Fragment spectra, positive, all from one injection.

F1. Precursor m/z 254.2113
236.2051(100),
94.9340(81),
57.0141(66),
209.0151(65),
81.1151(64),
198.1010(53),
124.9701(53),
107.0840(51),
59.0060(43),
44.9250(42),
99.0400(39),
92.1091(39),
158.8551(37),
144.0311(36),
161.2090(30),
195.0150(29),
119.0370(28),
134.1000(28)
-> Ion formula probably C15H28NO2+. Retention 4.1 min.

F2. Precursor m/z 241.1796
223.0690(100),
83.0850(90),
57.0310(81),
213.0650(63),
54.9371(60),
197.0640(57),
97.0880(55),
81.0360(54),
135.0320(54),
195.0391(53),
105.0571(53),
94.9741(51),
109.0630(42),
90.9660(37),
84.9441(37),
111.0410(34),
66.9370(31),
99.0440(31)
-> No formula scored well. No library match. Retention 4.1 min.

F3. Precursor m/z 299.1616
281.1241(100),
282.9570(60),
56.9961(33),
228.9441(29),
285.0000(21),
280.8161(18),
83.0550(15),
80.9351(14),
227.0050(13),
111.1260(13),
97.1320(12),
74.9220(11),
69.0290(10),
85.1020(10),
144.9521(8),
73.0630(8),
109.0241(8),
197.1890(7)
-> Ion formula probably C17H24NaO3+. This ion alone may not settle the call. Retention 4.1 min.

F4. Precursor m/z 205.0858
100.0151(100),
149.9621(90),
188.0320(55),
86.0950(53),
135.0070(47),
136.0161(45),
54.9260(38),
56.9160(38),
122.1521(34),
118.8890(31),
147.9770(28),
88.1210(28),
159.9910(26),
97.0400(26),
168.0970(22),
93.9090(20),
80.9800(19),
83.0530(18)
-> No formula scored well. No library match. Retention 4.1 min.

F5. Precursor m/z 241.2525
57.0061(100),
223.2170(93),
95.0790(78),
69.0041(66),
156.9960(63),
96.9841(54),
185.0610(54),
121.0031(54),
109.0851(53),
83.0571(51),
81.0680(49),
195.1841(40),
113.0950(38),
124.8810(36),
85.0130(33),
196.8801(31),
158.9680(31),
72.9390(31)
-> Ion formula probably C16H33O+. Some main peaks are unassigned, so the spectrum may be mixed. Retention 4.0 min.

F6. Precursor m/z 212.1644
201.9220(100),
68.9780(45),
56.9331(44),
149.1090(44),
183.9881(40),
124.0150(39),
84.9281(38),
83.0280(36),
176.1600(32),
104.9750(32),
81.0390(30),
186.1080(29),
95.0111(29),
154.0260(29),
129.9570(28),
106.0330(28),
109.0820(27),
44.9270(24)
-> Ion formula probably C12H22NO2+. Retention 4.1 min.

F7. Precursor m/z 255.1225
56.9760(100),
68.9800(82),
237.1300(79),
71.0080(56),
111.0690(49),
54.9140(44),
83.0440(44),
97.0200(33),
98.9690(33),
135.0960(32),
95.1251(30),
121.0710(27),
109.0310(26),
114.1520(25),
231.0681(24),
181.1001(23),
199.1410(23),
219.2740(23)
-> No formula scored well. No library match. Retention 4.1 min.

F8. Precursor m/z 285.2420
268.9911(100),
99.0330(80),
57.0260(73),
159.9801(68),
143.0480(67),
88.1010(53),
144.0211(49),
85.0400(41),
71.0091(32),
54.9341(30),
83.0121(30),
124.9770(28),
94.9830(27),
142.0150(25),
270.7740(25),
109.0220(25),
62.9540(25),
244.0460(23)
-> No formula scored well. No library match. Retention 4.1 min.

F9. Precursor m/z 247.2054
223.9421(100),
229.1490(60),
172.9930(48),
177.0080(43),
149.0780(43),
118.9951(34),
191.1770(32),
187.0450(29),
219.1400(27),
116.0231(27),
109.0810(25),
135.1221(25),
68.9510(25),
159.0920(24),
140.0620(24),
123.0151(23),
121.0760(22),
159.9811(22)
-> No formula scored well. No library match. Retention 4.0 min.

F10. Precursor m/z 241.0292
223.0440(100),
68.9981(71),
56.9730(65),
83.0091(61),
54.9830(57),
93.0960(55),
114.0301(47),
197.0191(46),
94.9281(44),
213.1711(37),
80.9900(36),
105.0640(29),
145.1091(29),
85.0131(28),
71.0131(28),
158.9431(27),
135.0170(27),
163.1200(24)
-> Ion formula probably C12H10NaO2S+. This ion alone may not settle the call. Some main peaks are unassigned, so the spectrum may be mixed. Retention 4.1 min.

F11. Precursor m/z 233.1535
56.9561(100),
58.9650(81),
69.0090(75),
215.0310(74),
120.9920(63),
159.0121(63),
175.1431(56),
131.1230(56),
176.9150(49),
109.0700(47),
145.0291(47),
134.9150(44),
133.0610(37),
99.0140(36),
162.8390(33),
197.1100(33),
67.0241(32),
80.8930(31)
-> Composition C15H21O2+; not identified further. A better scan would help confirm this. Some main peaks are unassigned, so the spectrum may be mixed. Retention 4.0 min.

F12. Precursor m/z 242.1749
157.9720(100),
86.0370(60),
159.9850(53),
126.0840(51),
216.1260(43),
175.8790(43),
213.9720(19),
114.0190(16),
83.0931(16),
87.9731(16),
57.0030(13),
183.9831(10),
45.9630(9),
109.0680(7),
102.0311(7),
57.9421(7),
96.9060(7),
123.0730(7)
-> Ion formula probably C13H24NO3+. A better scan would help confirm this. Some main peaks are unassigned, so the spectrum may be mixed. Retention 4.1 min.

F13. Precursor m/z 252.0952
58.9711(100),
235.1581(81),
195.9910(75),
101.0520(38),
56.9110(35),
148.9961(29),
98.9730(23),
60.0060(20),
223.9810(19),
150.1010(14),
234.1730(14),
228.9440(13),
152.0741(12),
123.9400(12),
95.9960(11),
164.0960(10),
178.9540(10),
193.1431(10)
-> No formula scored well. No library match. Retention 4.1 min.

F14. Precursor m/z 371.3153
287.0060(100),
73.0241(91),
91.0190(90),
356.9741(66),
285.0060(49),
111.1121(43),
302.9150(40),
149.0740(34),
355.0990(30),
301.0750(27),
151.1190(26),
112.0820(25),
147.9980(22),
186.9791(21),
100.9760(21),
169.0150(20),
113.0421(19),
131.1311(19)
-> Ion formula probably C22H43O4+. This ion alone may not settle the call. Some main peaks are unassigned, so the spectrum may be mixed. Retention 4.1 min.

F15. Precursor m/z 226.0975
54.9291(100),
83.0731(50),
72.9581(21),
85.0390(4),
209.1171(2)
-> Ion formula probably C13H12N3O+. Some main peaks are unassigned, so the spectrum may be mixed. Retention 3.9 min.

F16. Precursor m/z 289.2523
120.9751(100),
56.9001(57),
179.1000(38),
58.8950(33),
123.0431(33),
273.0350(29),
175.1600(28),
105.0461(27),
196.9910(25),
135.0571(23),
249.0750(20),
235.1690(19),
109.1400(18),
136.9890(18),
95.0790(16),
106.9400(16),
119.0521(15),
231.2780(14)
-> No formula scored well. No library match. Retention 4.1 min.

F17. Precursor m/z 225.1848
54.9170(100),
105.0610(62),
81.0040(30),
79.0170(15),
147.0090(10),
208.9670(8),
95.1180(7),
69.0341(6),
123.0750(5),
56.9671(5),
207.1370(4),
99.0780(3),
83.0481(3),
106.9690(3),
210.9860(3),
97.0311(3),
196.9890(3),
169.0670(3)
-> Composition C14H25O2+; not identified further. A better scan would help confirm this. Retention 4.0 min.

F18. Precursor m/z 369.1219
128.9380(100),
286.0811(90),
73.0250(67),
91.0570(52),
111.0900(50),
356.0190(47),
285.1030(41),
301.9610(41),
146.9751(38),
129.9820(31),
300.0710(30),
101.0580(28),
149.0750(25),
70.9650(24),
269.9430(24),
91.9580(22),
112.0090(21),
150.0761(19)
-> No formula scored well. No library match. Retention 4.1 min.

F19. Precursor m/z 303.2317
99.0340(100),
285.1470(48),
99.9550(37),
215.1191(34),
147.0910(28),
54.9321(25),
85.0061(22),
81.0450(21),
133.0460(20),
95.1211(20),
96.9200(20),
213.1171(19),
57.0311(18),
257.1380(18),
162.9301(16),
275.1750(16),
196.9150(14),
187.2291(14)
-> Ion formula probably C20H31O2+. Some main peaks are unassigned, so the spectrum may be mixed. Retention 4.1 min.

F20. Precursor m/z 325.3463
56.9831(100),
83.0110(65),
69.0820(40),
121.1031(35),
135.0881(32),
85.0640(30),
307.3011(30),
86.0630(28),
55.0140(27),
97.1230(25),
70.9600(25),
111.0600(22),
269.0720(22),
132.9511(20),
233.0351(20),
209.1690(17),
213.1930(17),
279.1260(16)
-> No formula scored well. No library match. Retention 4.1 min.

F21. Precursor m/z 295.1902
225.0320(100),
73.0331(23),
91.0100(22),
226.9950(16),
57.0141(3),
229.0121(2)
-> Reads as siloxane background ion. A better scan would help confirm this. Retention 4.0 min.

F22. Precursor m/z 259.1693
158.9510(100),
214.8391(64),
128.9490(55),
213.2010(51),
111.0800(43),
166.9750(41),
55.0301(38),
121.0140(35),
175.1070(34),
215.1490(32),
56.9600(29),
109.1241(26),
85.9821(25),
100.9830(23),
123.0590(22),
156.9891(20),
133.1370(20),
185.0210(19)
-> No formula scored well. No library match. Retention 4.0 min.

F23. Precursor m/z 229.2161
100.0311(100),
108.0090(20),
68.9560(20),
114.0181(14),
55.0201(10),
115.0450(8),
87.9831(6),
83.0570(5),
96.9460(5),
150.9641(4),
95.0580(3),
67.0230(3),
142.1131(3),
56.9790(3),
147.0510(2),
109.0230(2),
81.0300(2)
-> Ion formula probably C14H29O2+. Retention 4.0 min.

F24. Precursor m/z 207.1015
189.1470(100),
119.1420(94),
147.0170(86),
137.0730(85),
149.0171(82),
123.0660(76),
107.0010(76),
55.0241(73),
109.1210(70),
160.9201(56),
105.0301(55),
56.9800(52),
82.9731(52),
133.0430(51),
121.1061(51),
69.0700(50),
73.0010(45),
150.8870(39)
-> Ion formula probably C12H15O3+. This ion alone may not settle the call. Some main peaks are unassigned, so the spectrum may be mixed. Retention 4.1 min.

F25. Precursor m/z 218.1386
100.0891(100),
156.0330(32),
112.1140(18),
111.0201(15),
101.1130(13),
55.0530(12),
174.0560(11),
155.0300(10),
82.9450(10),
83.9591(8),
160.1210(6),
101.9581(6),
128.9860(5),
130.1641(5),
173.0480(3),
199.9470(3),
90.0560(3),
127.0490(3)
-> Ion formula probably C10H20NO4+. Retention 4.1 min.

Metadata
Organism or sample type: Homo sapiens
Acquired on: Orbitrap Eclipse
Preparation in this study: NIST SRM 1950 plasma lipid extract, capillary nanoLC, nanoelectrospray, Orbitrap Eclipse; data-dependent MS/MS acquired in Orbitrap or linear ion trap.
Method: MS/MS in quadrupole linear ion trap
Material: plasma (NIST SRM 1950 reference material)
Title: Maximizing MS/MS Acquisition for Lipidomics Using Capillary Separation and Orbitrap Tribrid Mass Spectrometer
Tags: lipidomics, nanoLC, tribrid instrument
MassIVE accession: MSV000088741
